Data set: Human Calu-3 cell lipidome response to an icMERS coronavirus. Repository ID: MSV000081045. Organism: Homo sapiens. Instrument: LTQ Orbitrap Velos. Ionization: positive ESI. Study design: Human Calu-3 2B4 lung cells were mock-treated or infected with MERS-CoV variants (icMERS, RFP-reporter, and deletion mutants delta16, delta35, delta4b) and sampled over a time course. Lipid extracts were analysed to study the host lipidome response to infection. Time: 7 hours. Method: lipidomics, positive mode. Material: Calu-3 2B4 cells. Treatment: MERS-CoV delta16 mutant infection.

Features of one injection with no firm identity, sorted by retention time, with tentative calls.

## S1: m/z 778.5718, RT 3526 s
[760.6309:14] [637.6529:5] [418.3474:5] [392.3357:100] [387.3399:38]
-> Best ion formula, uncertain: C45H81NO7P+. A better scan would help confirm this.

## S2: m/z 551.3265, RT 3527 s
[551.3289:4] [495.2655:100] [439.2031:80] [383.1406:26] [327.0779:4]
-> Tentatively bis(2,4-ditert-butylphenyl) phenyl phosphate, CC(C)(C)c1ccc(OP(=O)(Oc2ccccc2)Oc2ccc(C(C)(C)C)cc2C(C)(C)C)c(C(C)(C)C)c1 (C34H47O4P, [M+H]+). Class: Organic phosphoric acids and derivatives. Confidence 0.55.
Structure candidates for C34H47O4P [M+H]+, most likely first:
- bis(2,4-ditert-butylphenyl) phenyl phosphate, CC(C)(C)c1ccc(OP(=O)(Oc2ccccc2)Oc2ccc(C(C)(C)C)cc2C(C)(C)C)c(C(C)(C)C)c1 55%
- other 45%
Peak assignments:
- 383.1406 C22H24O4P+
- 439.2031 C26H32O4P+
- 495.2655 C30H40O4P+
- 551.3289 precursor

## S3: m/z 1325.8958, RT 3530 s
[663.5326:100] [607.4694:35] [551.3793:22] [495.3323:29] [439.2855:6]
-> Best ion formula, uncertain: C84H127O8P2+. This ion alone may not settle the call. Some main peaks are unassigned, so the spectrum may be mixed.

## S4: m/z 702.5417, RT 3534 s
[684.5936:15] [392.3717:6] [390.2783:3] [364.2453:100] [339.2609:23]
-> Composition C39H77NO7P+; not identified further. A better scan would help confirm this.

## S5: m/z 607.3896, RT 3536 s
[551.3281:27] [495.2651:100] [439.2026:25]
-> Likely formula C38H55O4P ([M+H]+, ion C38H56O4P+). Confidence 0.88.
Structure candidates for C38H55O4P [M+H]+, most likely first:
- CC(C)(C)c1ccc(OP(=O)(Oc2ccc(C(C)(C)C)cc2C(C)(C)C)Oc2ccc(C(C)(C)C)cc2C(C)(C)C)cc1 (in silico) 16%
- (2-tert-butylphenyl) bis(2,4-ditert-butylphenyl) phosphate, CC(C)(C)c1ccc(OP(=O)(Oc2ccccc2C(C)(C)C)Oc2ccc(C(C)(C)C)cc2C(C)(C)C)c(C(C)(C)C)c1 4%
- other 80%
Peak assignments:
- 439.2026 C26H32O4P+
- 495.2651 C30H40O4P+
- 551.3281 C34H48O4P+

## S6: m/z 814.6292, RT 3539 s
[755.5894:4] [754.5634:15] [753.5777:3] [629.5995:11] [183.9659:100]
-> Best ion formula, uncertain: C46H89NO8P+. A better scan would help confirm this.

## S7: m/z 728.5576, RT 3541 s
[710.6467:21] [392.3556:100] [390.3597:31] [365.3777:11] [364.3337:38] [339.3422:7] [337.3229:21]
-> Best ion formula, uncertain: C41H79NO7P+. Class: Glycerophospholipids. A better scan would help confirm this. Confidence 0.80.
Peak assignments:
- 365.3777 C25H49O+

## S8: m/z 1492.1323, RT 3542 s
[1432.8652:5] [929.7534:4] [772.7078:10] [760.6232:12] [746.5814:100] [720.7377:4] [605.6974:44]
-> Best ion formula, uncertain: C82H161N2O16P2+. This ion alone may not settle the call. Some main peaks are unassigned, so the spectrum may be mixed.

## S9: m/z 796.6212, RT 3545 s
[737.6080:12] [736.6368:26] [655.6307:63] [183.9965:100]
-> Best ion formula, uncertain: C46H87NO7P+. A better scan would help confirm this. Confidence 0.56.
Peak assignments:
- 737.6080 C44H84NO5P+•

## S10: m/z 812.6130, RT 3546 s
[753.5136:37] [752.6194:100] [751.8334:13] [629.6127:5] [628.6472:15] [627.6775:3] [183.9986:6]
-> Composition C46H87NO8P+; not identified further. A better scan would help confirm this.

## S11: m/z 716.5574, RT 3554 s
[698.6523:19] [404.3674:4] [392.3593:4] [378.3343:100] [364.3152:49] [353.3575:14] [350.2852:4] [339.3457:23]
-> Best ion formula, uncertain: C40H79NO7P+. A better scan would help confirm this.

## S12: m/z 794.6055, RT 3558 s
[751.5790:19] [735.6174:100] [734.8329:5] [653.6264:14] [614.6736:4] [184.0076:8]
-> Composition C46H85NO7P+; not identified further. A better scan would help confirm this.

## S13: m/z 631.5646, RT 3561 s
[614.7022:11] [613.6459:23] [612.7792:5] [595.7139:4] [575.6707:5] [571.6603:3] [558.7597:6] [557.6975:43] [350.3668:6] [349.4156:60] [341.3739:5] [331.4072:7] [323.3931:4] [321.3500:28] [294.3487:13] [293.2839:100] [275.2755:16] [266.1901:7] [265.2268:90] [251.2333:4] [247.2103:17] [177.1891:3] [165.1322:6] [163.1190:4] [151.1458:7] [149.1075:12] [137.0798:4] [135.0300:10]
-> Best ion formula, uncertain: C41H75O4+.

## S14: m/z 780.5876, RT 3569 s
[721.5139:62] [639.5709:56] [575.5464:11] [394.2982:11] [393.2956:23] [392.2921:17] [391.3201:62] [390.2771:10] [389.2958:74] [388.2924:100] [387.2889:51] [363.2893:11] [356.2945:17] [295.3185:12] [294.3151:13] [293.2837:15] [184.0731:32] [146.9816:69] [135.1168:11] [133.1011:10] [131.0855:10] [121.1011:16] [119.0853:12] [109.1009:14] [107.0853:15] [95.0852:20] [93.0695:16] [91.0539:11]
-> Best ion formula, uncertain: C45H83NO7P+. A better scan would help confirm this. Confidence 0.70.
Peak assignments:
- 91.0539 C7H7+
- 93.0695 C7H9+
- 95.0852 C7H11+
- 107.0853 C8H11+
- 109.1009 C8H13+
- 119.0853 C9H11+
- 121.1011 C9H13+
- 131.0855 C10H11+
- 133.1011 C10H13+
- 135.1168 C10H15+
- 184.0731 C5H15NO4P+
- 293.2837 C20H37O+
- 294.3151 C20H40N+
- 356.2945 C24H38NO+
- 363.2893 C23H39O3+
- 387.2889 C25H39O3+
- 391.3201 C25H43O3+
- 392.2921 C20H43NO4P+
- 639.5709 C43H75O3+
- 721.5139 C42H74O7P+

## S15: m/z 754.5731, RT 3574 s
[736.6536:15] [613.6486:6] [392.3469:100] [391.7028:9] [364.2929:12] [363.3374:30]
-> Composition C43H81NO7P+; not identified further. A better scan would help confirm this.
